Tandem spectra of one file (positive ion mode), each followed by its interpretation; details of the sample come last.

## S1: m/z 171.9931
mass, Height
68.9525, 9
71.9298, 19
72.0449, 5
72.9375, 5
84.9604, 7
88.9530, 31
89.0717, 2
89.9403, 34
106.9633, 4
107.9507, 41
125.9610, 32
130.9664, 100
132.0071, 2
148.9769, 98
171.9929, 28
Reads as inorganic or metal-containing ion. Retention time: 4.9 min.

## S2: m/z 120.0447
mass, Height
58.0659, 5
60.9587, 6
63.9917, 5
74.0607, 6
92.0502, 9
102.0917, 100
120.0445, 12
Low-mass fragments fit 92.0502 C6H6N+, 58.0659 C3H8N+. No confident formula. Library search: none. Retention time: 4.9 min.

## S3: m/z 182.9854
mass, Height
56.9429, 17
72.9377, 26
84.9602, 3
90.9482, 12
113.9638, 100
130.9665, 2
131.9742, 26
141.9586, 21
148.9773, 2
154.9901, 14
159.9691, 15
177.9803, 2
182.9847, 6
Reads as inorganic or metal-containing ion. Retention time: 4.9 min.

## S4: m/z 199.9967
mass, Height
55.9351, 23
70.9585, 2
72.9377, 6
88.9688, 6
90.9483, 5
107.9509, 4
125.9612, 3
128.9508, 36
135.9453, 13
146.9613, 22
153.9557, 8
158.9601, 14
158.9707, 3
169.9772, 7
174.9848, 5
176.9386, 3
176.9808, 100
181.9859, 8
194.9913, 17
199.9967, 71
Reads as inorganic or metal-containing ion. Retention time: 4.9 min.

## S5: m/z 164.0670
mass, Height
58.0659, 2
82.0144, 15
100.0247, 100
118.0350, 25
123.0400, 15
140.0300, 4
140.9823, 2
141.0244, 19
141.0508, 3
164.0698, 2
Probably not a sample metabolite as such: magnesium adduct ion, MgC6H10N3O+. Retention time: 4.9 min.

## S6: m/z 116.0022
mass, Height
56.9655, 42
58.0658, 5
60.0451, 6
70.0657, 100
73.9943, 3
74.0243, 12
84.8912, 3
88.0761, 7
No confident formula. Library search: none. Retention time: 5.0 min.

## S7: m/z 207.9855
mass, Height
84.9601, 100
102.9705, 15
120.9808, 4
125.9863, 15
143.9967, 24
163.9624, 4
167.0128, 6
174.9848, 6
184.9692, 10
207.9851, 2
Reads as inorganic or metal-containing ion. Retention time: 5.0 min.

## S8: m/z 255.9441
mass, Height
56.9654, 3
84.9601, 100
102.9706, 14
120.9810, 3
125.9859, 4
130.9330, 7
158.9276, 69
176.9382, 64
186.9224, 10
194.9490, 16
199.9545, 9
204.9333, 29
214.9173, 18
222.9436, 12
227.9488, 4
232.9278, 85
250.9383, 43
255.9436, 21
Reads as inorganic or metal-containing ion. Retention time: 5.0 min.

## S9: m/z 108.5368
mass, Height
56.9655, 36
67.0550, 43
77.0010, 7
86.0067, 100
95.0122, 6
No confident formula. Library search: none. Retention time: 5.0 min.

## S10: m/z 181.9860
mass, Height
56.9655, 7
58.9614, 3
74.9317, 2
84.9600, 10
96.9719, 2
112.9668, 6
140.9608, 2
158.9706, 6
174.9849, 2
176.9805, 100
Reads as inorganic or metal-containing ion. Retention time: 5.0 min.

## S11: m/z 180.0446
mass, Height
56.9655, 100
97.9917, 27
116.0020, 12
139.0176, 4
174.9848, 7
Probably not a sample metabolite as such: calcium adduct ion, CaC6H10N3O+. Retention time: 5.0 min.

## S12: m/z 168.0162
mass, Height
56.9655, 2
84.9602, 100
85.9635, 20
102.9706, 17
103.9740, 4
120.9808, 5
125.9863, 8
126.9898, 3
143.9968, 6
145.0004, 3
Reads as inorganic or metal-containing ion. Retention time: 5.0 min.

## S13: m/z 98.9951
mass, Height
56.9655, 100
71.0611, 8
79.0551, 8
Reads as inorganic or metal-containing ion. This scan alone may not settle the call. Retention time: 5.0 min.

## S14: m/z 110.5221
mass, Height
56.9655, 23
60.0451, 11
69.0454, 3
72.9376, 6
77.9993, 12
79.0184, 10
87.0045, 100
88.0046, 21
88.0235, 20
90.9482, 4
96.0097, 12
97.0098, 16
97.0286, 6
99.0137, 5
No confident formula. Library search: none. Retention time: 5.0 min.

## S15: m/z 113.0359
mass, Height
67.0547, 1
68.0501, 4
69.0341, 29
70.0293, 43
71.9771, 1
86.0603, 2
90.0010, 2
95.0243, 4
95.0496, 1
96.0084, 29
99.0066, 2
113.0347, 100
Tentatively Uracil, O=c1cc[nH]c(=O)[nH]1 (C4H4N2O2, [M+H]+). Retention time: 5.0 min.
Fragment ions: 113.0347 C4H5N2O2+ precursor; 96.0084 C4H2NO2+ (loss of NH3); 95.0243 C4H3N2O+ (loss of H2O); 70.0293 C3H4NO+ (loss of HNCO)
Candidates for C4H4N2O2 [M+H]+, with the chance of each: Uracil, O=c1cc[nH]c(=O)[nH]1 (0.52); not listed (0.48)

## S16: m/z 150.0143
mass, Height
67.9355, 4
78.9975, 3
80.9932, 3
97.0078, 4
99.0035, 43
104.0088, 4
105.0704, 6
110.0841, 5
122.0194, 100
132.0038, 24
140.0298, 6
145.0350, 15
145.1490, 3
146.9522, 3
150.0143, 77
Losses from the precursor: H2O to 132.0038, CO to 122.0194. No confident formula. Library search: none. Retention time: 5.0 min.

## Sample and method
MS platform: Q Exactive Plus
Run details: material: backyard soil; method: C18 reverse phase, positive mode, Q Exactive Plus; setting: city: Ladera Ranch; state: CA; extract: methanol/dichloromethane/ethyl acetate/acetonitrile 1:1:1:1
Project: Universtiy of Oklahoma USA soils 2019
